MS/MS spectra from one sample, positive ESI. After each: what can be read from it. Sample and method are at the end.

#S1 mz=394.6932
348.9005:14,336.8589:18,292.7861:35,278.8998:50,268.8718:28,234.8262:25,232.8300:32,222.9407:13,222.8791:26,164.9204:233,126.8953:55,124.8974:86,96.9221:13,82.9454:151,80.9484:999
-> Reads as inorganic or metal-containing ion. Retention 37 s.

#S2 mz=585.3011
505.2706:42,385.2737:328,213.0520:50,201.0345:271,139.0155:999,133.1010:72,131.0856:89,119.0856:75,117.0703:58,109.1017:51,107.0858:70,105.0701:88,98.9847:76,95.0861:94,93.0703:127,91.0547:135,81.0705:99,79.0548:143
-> Low-mass fragments fit 133.1010 C10H13+, 131.0856 C10H11+, 119.0856 C9H11+, 117.0703 C9H9+, 109.1017 C8H13+, 107.0858 C8H11+, 105.0701 C8H9+, 95.0861 C7H11+, 93.0703 C7H9+, 91.0547 C7H7+, 81.0705 C6H9+, 79.0548 C6H7+. Formula candidates: C26H50O12P+ 0.32; C31H46NaO9+ 0.15. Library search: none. Retention 596 s.

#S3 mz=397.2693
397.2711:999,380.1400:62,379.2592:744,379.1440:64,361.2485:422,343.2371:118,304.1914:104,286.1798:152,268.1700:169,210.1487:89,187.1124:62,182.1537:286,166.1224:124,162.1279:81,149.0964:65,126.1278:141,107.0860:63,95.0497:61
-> Likely formula C21H36N2O5 ([M+H]+, ion C21H37N2O5+). Retention 243 s.
Fragment ions: 95.0497 C6H7O+; 107.0860 C8H11+; 126.1278 C8H16N+; 149.0964 C10H13O+; 162.1279 C11H16N+; 166.1224 C10H16NO+; 182.1537 C11H20NO+; 187.1124 C13H15O+; 210.1487 C12H20NO2+; 268.1700 C18H22NO+; 304.1914 C18H26NO3+; 361.2485 C21H33N2O3+; 379.2592 C21H35N2O4+; 397.2711 C21H37N2O5+ precursor

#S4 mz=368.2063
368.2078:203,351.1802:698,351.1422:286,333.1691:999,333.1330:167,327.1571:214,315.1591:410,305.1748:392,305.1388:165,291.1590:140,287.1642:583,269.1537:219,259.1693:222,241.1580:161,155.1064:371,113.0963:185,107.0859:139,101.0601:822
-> Likely formula C19H26O6 ([M+NH4]+, ion C19H30NO6+). Retention 412 s.
Fragment ions: 101.0601 C5H9O2+; 107.0859 C8H11+; 113.0963 C7H13O+; 155.1064 C9H15O2+; 259.1693 C17H23O2+; 269.1537 C18H21O2+; 287.1642 C18H23O3+; 291.1590 C17H23O4+; 305.1388 C17H21O5+; 305.1748 C18H25O4+; 315.1591 C19H23O4+; 351.1802 C19H27O6+; 368.2078 C19H30NO6+ precursor

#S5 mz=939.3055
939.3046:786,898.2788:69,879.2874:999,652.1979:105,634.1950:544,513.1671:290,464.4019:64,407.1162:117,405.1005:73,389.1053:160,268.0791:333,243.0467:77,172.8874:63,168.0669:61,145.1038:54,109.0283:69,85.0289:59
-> Best ion formula, uncertain: C36H56N2NaO25+. This ion alone may not settle the call. Retention 197 s.
Fragment ions: 85.0289 C4H5O2+; 109.0283 C6H5O2+; 168.0669 C8H10NO3+; 243.0467 C5H11N2O9+; 268.0791 C10H15NNaO6+; 634.1950 C24H37NNaO17+; 879.2874 C34H52N2NaO23+; 898.2788 C34H53NNaO25+; 939.3046 C36H56N2NaO25+ precursor

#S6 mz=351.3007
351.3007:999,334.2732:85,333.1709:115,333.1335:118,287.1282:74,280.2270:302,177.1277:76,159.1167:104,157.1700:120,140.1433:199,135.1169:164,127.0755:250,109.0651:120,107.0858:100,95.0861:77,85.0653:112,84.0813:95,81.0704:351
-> Formula candidates: C21H39N2O2+ 0.88. Top candidate: [M+H]+ of C21H38N2O2. Under C21H39N2O2+: fragment formulas: 280.2270 C17H30NO2+, 177.1277 C12H17O+, 159.1167 C12H15+, 157.1700 C9H21N2+, 140.1433 C9H18N+, 135.1169 C10H15+, 127.0755 C7H11O2+, 109.0651 C7H9O+, 107.0858 C8H11+, 95.0861 C7H11+, 85.0653 C5H9O+, 84.0813 C5H10N+, 81.0704 C6H9+. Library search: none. Retention 309 s.

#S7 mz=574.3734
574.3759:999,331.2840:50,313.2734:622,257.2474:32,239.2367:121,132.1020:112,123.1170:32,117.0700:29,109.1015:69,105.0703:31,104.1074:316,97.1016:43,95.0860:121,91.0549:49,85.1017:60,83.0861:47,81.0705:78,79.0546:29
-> Best ion formula, uncertain: C33H52NO7+. Retention 626 s.
Fragment ions: 79.0546 C6H7+; 81.0705 C6H9+; 83.0861 C6H11+; 85.1017 C6H13+; 91.0549 C7H7+; 95.0860 C7H11+; 97.1016 C7H13+; 104.1074 C5H14NO+; 105.0703 C8H9+; 109.1015 C8H13+; 117.0700 C9H9+; 123.1170 C9H15+; 132.1020 C6H14NO2+; 239.2367 C16H31O+; 257.2474 C16H33O2+; 313.2734 C19H37O3+; 331.2840 C19H39O4+; 574.3759 C33H52NO7+ precursor

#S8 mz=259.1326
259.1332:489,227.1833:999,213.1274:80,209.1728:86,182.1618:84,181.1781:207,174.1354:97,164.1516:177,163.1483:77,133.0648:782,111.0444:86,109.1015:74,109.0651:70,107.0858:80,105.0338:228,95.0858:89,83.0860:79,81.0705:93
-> Ion formula C16H19O3+; adduct and structure open. A better scan would help confirm this. Retention 540 s.

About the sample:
Source given for the study: environmental samples
MS platform: Q Exactive
Preparation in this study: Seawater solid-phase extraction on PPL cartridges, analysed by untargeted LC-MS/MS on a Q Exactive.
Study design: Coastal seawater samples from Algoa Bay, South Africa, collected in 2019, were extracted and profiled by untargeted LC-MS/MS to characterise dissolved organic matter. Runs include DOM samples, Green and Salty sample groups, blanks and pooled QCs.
Extract: PPL solid-phase extraction
Material: coastal sea water DOM
Project: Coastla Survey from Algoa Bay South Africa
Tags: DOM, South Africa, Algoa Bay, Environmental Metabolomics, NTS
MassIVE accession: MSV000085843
